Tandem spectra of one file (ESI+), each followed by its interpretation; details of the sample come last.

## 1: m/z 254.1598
# ++++, above 50% of base peak
195.111 [C10H15N2O2+ loss of CH5N3]
# +++, 15-50%
167.116
# ++, 4-15%
98.058, 120.080 [C8H10N+], 125.069, 136.057, 137.043, 194.131, 196.115, 197.124
Assignment: [M+H]+ of C11H19N5O2; a weak lead is Verpacamide A, NC(N)=NCCCC1NC(=O)C2CCCN2C1=O or something close to it. Eluted at 0.5 min.
Structure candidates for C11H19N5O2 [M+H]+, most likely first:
- Verpacamide A, NC(N)=NCCCC1NC(=O)C2CCCN2C1=O: 66%
- other: 34%

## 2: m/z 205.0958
# ++++, above 50% of base peak
118.064 [C8H8N+ loss of C3H5NO2], 146.059 [C9H8NO+ loss of C2H5NO]
# +++, 15-50%
130.064 [C9H8N+ loss of C2H5NO2], 132.078, 143.070, 144.077, 159.092 [C10H11N2+ loss of CH2O2], 170.055, 188.066
# ++, 4-15%
142.063 [C10H8N+ loss of CH5NO2]
Assignment: Ion formula probably C11H13N2O2+. A better scan would help confirm this. Eluted at 1.0 min.
Structure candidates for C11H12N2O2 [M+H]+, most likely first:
- Tryptophan, NC(Cc1c[nH]c2ccccc12)C(=O)O: 19%
- other: 81%

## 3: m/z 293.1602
# ++++, above 50% of base peak
188.105 [C12H14NO+], 234.112 [C13H16NO3+ loss of CH5N3]
# ++, 4-15%
120.079 [C8H10N+], 128.080 [C5H10N3O+], 131.049 [C9H7O+], 146.056 [C4H8N3O3+], 146.090 [C5H12N3O2+], 188.064, 189.114 [C10H13N4+], 235.118
Assignment: Ion C14H21N4O3+, likely [M+H]+ of C14H20N4O3; structure open. Eluted at 2.4 min.
Structure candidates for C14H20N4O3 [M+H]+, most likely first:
- N=C(N)NCCCC(=O)NC(Cc1ccccc1)C(=O)O (in silico): 16%
- other: 84%

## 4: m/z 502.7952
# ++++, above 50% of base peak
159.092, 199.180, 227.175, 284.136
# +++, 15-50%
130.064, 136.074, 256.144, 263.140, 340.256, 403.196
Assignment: Unassigned. Eluted at 4.1 min.

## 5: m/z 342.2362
# ++++, above 50% of base peak
229.152 [C11H21N2O3+]
# +++, 15-50%
183.148 [C10H19N2O+]
# ++, 4-15%
120.078, 157.087, 209.095, 211.143 [C11H19N2O2+], 229.116 [C10H17N2O4+], 313.187, 320.055, 327.073
Assignment: [M+H]+ of C17H31N3O4; a weak lead is diprotin A, CCC(C)C(N)C(=O)N1CCCC1C(=O)NC(C(=O)O)C(C)CC or something close to it. Eluted at 2.9 min.
Structure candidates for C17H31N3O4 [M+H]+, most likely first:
- diprotin A, CCC(C)C(N)C(=O)N1CCCC1C(=O)NC(C(=O)O)C(C)CC: 47%
- other: 53%

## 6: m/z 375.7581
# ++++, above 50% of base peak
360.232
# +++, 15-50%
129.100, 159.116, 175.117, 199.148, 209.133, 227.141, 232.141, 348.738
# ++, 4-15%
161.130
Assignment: Low-mass fragments fit 159.116 C12H15+. Eluted at 3.8 min.

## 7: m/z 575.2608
# ++++, above 50% of base peak
302.147
# +++, 15-50%
205.094, 246.123 [C13H16N3O2+]
# ++, 4-15%
130.064 [C9H8N+], 183.093, 187.088, 188.053, 188.073, 274.114 [C9H16N5O5+], 303.149
Assignment: Ion C30H35N6O6+, likely [M+H]+ of C30H34N6O6; structure open. A better scan would help confirm this. Eluted at 3.7 min.
Structure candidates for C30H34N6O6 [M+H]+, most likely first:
- NC(CO)C(=O)NC(Cc1c[nH]c2ccccc12)C(=O)N1CCCC1C(=O)NC(Cc1c[nH]c2ccccc12)C(=O)O (in silico): 16%
- NC(Cc1c[nH]c2ccccc12)C(=O)NC(CO)C(=O)N1CCCC1C(=O)NC(Cc1c[nH]c2ccccc12)C(=O)O (in silico): 4%
- other: 80%

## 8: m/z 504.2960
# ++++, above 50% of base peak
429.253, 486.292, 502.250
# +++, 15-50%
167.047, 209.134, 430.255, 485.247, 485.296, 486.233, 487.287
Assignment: Ion formula probably C26H43NNaO7+. A better scan would help confirm this. Eluted at 3.8 min.

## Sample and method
Source given for the study: animalia
MS platform: maXis
Preparation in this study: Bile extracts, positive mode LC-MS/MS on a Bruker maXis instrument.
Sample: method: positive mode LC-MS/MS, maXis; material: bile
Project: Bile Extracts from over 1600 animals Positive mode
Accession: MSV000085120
